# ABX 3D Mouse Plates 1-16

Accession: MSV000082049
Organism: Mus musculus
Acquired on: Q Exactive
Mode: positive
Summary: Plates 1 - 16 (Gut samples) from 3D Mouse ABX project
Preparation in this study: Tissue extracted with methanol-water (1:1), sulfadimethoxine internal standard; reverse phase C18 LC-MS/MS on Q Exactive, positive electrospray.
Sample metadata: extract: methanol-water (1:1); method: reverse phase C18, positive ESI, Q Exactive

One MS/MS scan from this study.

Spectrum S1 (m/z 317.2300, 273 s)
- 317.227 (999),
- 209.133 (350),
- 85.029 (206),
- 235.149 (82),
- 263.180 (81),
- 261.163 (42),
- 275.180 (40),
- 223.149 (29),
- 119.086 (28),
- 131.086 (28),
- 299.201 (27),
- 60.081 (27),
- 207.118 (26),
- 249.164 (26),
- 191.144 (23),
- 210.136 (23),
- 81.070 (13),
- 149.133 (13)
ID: Small ions: 131.086 C10H11+, 119.086 C9H11+, 85.029 C4H5O2+, 60.081 C3H10N+.
